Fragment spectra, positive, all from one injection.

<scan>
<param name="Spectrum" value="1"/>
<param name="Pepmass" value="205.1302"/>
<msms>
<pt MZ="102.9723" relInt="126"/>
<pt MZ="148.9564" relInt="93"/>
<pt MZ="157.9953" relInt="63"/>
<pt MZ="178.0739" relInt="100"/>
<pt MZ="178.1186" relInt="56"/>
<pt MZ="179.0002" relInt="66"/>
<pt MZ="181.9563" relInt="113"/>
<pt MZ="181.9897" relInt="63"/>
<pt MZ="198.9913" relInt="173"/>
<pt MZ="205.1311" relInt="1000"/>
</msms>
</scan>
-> Tentative composition C10H18N2NaO+. A better scan would help confirm this. RT 2.6 min.

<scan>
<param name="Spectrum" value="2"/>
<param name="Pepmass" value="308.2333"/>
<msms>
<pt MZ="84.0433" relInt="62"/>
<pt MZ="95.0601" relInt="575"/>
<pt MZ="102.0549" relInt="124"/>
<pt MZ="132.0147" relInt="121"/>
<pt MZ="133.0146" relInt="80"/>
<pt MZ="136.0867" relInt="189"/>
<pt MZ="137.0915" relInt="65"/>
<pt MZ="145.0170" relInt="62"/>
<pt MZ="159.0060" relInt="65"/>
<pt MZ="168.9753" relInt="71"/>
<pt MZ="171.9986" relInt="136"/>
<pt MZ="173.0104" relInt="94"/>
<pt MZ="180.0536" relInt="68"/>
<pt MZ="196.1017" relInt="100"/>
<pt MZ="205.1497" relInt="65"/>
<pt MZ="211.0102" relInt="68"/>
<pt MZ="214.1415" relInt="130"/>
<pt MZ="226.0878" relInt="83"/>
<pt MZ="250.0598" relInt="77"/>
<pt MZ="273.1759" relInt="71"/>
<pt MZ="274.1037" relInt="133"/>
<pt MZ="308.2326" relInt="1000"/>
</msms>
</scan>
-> Fragments with one fitting formula: 102.0549 C4H8NO2+, 95.0601 C5H7N2+. RT 2.5 min.

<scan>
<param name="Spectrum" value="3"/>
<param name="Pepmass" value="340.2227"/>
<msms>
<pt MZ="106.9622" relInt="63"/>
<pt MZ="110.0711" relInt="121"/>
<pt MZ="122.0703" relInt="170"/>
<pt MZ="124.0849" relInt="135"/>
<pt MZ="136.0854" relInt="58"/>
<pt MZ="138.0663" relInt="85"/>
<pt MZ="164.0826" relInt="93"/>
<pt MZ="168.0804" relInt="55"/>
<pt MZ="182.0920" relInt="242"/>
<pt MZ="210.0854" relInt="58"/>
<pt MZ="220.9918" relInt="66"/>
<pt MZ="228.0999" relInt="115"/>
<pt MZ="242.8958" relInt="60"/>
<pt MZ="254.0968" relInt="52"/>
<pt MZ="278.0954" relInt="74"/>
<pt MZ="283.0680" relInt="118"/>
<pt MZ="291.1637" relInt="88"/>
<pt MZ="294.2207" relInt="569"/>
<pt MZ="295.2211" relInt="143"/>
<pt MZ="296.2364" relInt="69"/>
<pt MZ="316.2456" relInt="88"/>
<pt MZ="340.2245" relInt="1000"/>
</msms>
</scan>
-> Tentative composition C17H30N3O4+. RT 2.5 min.

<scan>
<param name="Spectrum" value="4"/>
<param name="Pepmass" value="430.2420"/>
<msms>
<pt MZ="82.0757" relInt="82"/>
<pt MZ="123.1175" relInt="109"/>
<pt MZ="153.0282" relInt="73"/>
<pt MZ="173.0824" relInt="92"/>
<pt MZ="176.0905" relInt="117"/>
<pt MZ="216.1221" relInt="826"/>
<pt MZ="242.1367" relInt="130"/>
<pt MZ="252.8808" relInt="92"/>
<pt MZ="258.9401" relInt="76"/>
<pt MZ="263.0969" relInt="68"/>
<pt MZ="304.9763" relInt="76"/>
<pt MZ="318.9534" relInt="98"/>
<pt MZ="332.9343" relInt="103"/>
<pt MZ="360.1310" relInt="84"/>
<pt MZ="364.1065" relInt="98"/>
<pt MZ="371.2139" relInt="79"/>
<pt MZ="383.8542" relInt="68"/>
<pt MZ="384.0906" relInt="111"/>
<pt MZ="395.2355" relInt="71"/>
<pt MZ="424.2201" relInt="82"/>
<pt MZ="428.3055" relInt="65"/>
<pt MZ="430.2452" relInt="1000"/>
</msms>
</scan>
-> [M+H]+ of C21H35NO8, probably COC(=O)CCC(=O)OCCN1C(C)(C)CC(OC(=O)CCC(=O)OC)CC1(C)C. A better scan would help confirm this. RT 2.3 min.
Fragment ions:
  123.1175 C9H15+
  176.0905 C7H14NO4+
  216.1221 C10H18NO4+
  242.1367 C12H20NO4+
  430.2452 precursor
Ranked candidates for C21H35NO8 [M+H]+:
  0.73 COC(=O)CCC(=O)OCCN1C(C)(C)CC(OC(=O)CCC(=O)OC)CC1(C)C
  0.27 none of these

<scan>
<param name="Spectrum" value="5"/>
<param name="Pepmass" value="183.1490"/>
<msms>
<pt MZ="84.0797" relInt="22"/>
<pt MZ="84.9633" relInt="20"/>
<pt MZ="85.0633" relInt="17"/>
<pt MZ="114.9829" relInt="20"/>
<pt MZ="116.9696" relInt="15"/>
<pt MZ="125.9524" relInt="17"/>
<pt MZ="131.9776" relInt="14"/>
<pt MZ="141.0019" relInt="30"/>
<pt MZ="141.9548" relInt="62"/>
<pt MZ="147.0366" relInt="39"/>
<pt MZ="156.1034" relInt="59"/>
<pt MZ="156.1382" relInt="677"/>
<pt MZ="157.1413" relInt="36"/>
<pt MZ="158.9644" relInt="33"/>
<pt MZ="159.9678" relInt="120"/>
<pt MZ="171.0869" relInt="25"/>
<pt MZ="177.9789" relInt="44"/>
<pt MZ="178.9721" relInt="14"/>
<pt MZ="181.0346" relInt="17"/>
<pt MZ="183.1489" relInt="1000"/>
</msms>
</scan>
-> C10H19N2O+; most likely C10H18N2O as [M+H]+. No structure assigned. A better scan would help confirm this. RT 2.5 min.
Fragment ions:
  156.1382 C9H18NO+ (HCN lost)
  183.1489 precursor

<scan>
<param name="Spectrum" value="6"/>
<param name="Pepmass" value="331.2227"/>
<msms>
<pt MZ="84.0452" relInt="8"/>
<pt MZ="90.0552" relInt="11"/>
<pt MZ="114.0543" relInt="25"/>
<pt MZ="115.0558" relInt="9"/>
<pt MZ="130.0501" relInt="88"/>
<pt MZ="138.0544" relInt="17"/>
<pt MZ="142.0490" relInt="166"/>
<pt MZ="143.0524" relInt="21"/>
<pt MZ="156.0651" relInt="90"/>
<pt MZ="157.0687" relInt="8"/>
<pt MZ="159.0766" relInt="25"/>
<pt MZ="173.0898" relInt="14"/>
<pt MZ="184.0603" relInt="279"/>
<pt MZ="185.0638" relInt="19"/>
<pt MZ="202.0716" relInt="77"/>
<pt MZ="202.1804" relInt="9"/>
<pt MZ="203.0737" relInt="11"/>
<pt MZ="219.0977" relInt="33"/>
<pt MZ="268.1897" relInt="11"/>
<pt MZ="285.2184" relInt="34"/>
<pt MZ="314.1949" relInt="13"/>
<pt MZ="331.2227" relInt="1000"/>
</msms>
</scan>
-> C16H31N2O5+; most likely C16H30N2O5 as [M+H]+. No structure assigned. Class: Carboxylic acids and derivatives. RT 2.6 min.
Fragment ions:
  90.0552 C3H8NO2+
  114.0543 C5H8NO2+
  130.0501 C5H8NO3+
  138.0544 C7H8NO2+
  142.0490 C6H8NO3+
  156.0651 C7H10NO3+
  159.0766 C6H11N2O3+
  202.0716 C8H12NO5+
  219.0977 C8H15N2O5+
  268.1897 C15H26NO3+ (CH5NO2 lost)
  285.2184 C15H29N2O3+ (CH2O2 lost)
  314.1949 C16H28NO5+ (NH3 lost)
  331.2227 precursor
Ranked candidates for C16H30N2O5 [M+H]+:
  0.10 CCCCC(CC)COC(=O)CCNC(CCC(N)=O)C(=O)O (in silico)
  0.03 CCCCCCCCOC(=O)CCNC(CCC(N)=O)C(=O)O (in silico)
  0.87 none of these

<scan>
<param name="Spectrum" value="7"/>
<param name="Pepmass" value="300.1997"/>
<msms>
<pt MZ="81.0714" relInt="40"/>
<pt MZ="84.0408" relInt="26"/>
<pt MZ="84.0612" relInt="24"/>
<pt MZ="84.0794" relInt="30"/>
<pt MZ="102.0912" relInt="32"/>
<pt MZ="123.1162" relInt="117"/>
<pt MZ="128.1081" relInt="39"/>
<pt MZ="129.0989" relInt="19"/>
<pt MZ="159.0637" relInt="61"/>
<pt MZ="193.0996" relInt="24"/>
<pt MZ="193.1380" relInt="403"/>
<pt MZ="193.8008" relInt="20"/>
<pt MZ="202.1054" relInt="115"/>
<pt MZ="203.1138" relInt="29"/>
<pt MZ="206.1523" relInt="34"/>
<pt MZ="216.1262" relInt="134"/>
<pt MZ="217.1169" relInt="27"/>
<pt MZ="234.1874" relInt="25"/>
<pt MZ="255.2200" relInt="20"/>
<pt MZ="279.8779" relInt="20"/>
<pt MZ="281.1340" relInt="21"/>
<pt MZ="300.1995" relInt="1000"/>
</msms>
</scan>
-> Tentative composition C12H30NO7+. The call may need more than this one scan. RT 2.1 min.

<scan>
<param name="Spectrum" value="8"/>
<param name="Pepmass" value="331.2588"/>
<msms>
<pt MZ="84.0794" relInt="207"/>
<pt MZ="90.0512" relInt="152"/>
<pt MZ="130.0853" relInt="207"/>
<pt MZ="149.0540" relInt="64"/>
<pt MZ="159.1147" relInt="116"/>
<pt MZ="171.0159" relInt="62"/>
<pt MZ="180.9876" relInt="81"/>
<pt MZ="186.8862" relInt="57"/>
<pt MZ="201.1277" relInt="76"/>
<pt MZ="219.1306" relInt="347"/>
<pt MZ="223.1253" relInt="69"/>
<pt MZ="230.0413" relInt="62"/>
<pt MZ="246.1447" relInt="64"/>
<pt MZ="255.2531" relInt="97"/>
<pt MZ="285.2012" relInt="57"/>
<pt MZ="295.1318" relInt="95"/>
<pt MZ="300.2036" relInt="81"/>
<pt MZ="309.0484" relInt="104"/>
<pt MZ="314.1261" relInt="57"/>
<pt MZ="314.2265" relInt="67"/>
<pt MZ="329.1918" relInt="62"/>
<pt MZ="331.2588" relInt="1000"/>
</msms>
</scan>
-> The ion is C17H35N2O4+. A better scan would help confirm this. RT 2.5 min.

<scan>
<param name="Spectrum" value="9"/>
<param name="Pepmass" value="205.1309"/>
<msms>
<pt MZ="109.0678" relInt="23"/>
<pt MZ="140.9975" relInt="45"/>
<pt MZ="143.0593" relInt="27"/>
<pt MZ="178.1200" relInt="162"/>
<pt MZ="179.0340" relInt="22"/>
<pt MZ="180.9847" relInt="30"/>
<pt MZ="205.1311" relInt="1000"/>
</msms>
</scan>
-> Tentative composition C10H18N2NaO+. A better scan would help confirm this. RT 2.5 min.
Fragment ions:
  178.1200 C9H17NNaO+ (HCN lost)
  205.1311 precursor

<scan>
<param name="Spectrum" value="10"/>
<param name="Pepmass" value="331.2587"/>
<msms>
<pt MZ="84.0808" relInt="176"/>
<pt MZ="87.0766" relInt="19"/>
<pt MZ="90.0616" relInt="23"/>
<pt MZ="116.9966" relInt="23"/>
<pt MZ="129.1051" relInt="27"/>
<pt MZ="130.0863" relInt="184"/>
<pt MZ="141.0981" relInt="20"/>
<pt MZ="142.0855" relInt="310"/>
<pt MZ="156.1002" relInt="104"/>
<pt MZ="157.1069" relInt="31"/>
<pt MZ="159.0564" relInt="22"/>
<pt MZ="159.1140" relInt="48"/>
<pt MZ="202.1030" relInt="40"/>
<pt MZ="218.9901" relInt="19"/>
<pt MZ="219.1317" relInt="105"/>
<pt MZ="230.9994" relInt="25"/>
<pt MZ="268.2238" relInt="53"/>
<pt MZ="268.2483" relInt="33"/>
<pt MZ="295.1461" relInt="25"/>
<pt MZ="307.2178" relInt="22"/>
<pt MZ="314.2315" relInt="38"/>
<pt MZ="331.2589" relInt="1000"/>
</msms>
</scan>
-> Tentative composition C17H35N2O4+. A better scan would help confirm this. RT 2.5 min.
Fragment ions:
  84.0808 C5H10N+
  130.0863 C6H12NO2+
  142.0855 C7H12NO2+
  159.1140 C7H15N2O2+
  314.2315 C17H32NO4+ (NH3 lost)
  331.2589 precursor

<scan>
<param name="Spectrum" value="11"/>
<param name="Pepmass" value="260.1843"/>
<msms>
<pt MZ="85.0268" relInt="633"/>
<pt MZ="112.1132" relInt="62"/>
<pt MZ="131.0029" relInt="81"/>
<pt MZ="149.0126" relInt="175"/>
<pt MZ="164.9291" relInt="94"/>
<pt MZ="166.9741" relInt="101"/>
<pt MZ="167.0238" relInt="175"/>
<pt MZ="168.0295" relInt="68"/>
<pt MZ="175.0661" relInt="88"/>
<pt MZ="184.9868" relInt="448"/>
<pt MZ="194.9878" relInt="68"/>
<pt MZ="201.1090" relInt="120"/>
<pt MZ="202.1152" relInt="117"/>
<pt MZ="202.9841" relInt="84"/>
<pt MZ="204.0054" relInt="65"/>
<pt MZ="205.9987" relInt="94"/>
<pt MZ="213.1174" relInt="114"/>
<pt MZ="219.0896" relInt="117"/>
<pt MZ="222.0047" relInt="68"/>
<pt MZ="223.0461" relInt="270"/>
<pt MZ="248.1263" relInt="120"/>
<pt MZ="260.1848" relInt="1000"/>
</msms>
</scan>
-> Tentative composition C13H26NO4+. A better scan would help confirm this. Much of the strong signal is not assigned to this ion. RT 2.2 min.

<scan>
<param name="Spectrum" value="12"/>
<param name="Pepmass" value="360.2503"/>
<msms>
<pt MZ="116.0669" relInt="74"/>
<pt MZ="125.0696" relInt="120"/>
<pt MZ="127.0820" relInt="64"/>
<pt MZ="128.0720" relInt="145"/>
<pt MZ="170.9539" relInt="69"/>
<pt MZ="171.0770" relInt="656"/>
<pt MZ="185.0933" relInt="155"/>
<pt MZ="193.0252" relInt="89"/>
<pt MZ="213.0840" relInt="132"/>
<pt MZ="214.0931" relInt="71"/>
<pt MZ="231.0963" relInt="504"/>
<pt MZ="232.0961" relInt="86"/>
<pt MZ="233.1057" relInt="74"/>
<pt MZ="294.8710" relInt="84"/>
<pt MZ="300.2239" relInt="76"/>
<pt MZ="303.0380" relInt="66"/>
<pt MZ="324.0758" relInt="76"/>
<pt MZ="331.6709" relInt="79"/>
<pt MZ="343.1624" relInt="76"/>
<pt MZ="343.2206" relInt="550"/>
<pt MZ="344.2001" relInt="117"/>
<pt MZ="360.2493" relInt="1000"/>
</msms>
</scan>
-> The ion is C17H34N3O5+. Class: Carboxylic acids and derivatives. A better scan would help confirm this. RT 2.6 min.
Fragment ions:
  125.0696 C6H9N2O+
  128.0720 C6H10NO2+
  171.0770 C7H11N2O3+
  185.0933 C8H13N2O3+
  231.0963 C9H15N2O5+
  343.2206 C17H31N2O5+ (NH3 lost)
  360.2493 precursor

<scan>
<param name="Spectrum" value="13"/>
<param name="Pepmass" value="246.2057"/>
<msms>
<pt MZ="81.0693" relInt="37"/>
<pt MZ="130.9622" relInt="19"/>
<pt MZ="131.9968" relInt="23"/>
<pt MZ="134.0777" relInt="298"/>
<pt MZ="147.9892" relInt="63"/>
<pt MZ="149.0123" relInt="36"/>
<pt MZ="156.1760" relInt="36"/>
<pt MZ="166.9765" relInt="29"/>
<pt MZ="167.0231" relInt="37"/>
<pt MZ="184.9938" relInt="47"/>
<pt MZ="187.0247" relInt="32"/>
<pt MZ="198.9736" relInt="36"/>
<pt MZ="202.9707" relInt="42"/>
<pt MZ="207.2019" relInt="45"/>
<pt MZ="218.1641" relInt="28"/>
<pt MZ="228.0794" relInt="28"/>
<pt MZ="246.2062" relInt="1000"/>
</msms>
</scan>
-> Tentative composition C13H28NO3+. A better scan would help confirm this. RT 2.6 min.

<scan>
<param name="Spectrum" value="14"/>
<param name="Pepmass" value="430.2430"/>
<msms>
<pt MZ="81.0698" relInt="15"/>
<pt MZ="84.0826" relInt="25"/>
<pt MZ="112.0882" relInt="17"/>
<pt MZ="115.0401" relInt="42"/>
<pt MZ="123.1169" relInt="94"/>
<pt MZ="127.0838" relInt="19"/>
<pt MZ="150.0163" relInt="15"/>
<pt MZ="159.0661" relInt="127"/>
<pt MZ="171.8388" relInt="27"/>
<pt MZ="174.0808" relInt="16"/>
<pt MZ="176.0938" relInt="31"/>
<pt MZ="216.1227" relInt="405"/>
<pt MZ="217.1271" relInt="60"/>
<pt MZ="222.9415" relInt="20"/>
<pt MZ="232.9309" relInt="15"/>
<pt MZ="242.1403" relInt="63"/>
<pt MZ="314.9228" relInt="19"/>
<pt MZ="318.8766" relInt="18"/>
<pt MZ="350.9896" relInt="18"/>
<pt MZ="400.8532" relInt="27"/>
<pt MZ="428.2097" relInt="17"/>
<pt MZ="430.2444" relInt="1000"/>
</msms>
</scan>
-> [M+H]+ of C21H35NO8, probably COC(=O)CCC(=O)OCCN1C(C)(C)CC(OC(=O)CCC(=O)OC)CC1(C)C. RT 2.3 min.
Fragment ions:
  115.0401 C5H7O3+
  123.1169 C9H15+
  159.0661 C7H11O4+
  216.1227 C10H18NO4+
  242.1403 C12H20NO4+
  430.2444 precursor
Ranked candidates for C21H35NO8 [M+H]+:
  0.74 COC(=O)CCC(=O)OCCN1C(C)(C)CC(OC(=O)CCC(=O)OC)CC1(C)C
  0.26 none of these

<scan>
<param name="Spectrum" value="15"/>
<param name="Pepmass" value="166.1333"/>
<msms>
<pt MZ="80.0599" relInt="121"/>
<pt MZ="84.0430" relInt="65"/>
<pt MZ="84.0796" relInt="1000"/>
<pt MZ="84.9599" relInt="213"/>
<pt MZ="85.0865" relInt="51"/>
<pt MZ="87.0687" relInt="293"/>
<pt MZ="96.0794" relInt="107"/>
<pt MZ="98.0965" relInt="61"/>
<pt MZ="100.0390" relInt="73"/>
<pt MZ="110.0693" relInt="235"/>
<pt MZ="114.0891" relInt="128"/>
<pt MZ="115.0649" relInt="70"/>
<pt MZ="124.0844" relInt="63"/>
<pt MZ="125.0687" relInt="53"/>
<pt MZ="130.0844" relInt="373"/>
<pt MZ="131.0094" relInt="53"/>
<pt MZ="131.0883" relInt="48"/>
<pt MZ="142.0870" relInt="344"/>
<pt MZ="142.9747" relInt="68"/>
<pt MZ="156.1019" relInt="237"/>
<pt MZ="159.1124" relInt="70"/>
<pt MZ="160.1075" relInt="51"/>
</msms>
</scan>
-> Tentative composition C9H16N3+. Much of the strong signal is not assigned to this ion. RT 2.4 min.

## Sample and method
Organism or sample type: Mus musculus
Instrument: Bruker impact HD (Q-TOF)
Study design: Metabolomics of maternal and fetal tissues and biofluids in a mouse maternal immune stimulation (MIA) model at embryonic day 17.5. Dams were injected with saline or poly(I:C), and many organs were sampled to study the fetomaternal metabolome and the microbiome's role.
Preparation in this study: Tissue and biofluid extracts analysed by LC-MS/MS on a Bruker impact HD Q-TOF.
Run details: time: embryonic day 17.5
Study: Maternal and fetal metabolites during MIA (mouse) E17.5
